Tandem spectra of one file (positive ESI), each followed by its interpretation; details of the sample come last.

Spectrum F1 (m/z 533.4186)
161.1334	254 "C12H17+"
187.1481	764 "C14H19+"
189.1680	220
233.1508	183 "C15H21O2+"
236.1621	246
369.3143	1000 "C26H41O+ (loss of C7H16O4)"
391.3240	317 "C25H43O3+ (loss of C8H14O2)"
409.3322	324 "C25H45O4+ (loss of C8H12O)"
427.3489	248
437.3345	377
Call: Tentative composition C33H57O5+. Confidence 0.66. RT 400 s.

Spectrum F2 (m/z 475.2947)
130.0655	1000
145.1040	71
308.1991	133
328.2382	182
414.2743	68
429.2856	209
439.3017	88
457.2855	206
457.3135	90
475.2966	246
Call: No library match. Tentative formulas, best first: C22H43N4O5S+ (91% of fragment height). Losses from the precursor: H2O to 457.2855, CH2O2 to 429.2856. Low-mass fragments fit 130.0655 C9H8N+. RT 415 s.

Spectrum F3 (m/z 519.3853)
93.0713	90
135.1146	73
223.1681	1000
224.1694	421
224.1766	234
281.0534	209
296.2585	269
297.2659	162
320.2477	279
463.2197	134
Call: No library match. Formula: undetermined. Low-mass fragments fit 93.0713 C7H9+. RT 408 s.

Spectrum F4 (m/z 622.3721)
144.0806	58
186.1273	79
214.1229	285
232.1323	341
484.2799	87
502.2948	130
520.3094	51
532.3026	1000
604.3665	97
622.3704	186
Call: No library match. Tentative formulas, best first: C37H52NO7+ (93% of fragment height). RT 399 s.

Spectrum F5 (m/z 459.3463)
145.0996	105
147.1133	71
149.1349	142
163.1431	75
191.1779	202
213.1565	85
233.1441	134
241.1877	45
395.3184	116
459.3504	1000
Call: Tentative composition C29H47O4+. RT 391 s.

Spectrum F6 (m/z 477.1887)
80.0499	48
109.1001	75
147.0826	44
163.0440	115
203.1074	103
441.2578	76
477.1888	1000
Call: The ion is C26H30NaO7+. This ion alone may not settle the call. RT 392 s.

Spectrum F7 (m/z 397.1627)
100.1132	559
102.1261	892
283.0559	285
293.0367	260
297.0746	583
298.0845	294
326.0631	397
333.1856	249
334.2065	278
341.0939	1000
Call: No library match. Formula: undetermined. Low-mass fragments fit 102.1261 C6H16N+, 100.1132 C6H14N+. RT 411 s.

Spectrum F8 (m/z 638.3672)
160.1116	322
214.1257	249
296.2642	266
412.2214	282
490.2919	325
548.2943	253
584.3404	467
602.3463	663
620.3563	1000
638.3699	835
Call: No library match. Formula: undetermined. Losses from the precursor: H2O to 620.3563, 2 H2O to 602.3463. RT 415 s.

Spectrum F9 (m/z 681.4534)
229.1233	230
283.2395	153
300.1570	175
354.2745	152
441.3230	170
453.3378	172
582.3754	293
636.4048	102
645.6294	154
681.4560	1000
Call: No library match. Formula: undetermined. RT 407 s.

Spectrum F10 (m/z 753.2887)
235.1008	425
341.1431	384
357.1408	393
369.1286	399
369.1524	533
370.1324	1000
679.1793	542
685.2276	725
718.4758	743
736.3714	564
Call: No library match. Formula: undetermined. Losses from the precursor: C5H8 to 685.2276. RT 417 s.

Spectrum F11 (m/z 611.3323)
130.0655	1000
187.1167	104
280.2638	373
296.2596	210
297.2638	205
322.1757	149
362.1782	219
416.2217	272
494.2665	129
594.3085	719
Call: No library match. Tentative formulas, best first: C34H47N2O8+ (90% of fragment height); C26H51N4O10S+ (94% of fragment height). Losses from the precursor: NH3 to 594.3085. Low-mass fragments fit 130.0655 C9H8N+. RT 425 s.

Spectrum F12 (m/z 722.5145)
340.2595	59
397.2804	67
496.3476	79
564.4088	48
581.4390	63
609.4334	170
623.4462	79 "C32H59N6O6+ (loss of C5H9NO)"
694.5089	142
704.4897	101
722.5166	1000 "C37H68N7O7+ precursor"
Call: Tentative composition C37H68N7O7+. Confidence 0.62. RT 414 s.
Candidates for C37H67N7O7 [M+H]+, with the chance of each: 7% [D-Leu7]-ternatin, CCC(C)C1NC(=O)C(CC(C)C)NC(=O)C(C)N(C)C(=O)C(C)N(C)C(=O)C(CC(C)C)NC(=O)C(CC(C)C)N(C)C(=O)C(C)N(C)C1=O; 5% CCC(C)C1NC(=O)C(C)NC(=O)C(C(C)CC)NC(=O)C(CC(C)C)NC(=O)C(C(C)C)NC(=O)C(C(C)C)NC(=O)C(CC(C)C)NC1=O (in silico); 88% none of these

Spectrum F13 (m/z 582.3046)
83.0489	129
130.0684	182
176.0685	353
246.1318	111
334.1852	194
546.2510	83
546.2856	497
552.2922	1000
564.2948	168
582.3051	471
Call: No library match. Formula: undetermined. Losses from the precursor: H2O to 564.2948, CH2O to 552.2922, 2 H2O to 546.2856. RT 391 s.

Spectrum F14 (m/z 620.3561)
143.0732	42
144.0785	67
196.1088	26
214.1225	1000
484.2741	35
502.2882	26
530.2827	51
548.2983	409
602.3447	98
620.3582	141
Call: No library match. Tentative formulas, best first: C37H50NO7+ (94% of fragment height); C32H50N3O9+ (97% of fragment height). If C37H50NO7+: assigned ions: 602.3447 C37H48NO6+, 548.2983 C33H42NO6+, 214.1225 C14H16NO+. RT 423 s.

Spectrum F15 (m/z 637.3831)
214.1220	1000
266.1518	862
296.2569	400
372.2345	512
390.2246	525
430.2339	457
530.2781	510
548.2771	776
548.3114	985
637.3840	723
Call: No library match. Formula: undetermined. RT 423 s.

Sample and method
Source given for the study: unidentified soil organisms
Instrument: TripleTOF 5600
Sample: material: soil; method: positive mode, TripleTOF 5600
Data set: Nitrogen deposition soil samples
Tags: untargeted soil metabolomics
